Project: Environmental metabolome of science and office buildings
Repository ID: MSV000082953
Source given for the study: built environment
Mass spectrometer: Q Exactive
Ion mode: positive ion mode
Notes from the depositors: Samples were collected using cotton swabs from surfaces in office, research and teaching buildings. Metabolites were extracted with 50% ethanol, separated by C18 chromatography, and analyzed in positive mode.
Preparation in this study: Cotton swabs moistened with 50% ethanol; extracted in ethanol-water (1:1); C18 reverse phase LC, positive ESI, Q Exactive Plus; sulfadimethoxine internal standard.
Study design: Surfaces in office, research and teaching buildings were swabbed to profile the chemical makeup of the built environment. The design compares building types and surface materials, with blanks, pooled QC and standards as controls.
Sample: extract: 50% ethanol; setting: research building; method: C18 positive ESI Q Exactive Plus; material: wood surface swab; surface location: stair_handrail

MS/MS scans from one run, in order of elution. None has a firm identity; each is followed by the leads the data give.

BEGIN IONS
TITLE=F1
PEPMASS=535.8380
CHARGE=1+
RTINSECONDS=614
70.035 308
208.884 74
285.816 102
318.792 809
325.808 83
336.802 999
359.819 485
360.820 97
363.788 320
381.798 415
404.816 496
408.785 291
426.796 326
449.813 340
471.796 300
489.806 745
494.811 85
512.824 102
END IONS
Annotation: Reads as inorganic or metal-containing ion.

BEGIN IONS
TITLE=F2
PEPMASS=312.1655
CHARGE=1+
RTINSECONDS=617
73.028 999 C3H5O2+
83.085 47 C6H11+
87.044 76 C4H7O2+
89.060 503 C4H9O2+
91.054 382 C7H7+
95.049 46 C6H7O+
101.060 74 C5H9O2+
107.085 50 C8H11+
125.096 116 C8H13O+
127.112 47 C8H15O+
133.086 422 C6H13O3+
135.044 50 C8H7O2+
149.023 152 C8H5O3+
161.082 63 C7H13O4+
177.113 63 C8H17O4+
239.148 403 C10H23O6+
240.152 47
267.144 47 C11H23O7+
END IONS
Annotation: Ion formula probably C12H26NO8+. This spectrum alone may not be enough to confirm it.

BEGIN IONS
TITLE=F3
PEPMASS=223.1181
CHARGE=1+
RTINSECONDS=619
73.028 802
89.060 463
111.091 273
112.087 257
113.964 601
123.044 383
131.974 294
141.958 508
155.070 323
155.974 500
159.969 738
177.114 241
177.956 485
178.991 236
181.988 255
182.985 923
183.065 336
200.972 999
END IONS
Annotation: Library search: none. No formula scored well. Precursor loses CH2O2 to 177.114. Fragments with one fitting formula: 112.087 C5H10N3+, 111.091 C6H11N2+, 89.060 C4H9O2+, 73.028 C3H5O2+. Commonly read as 89.060 (polyethylene glycol unit), though other structures fit.
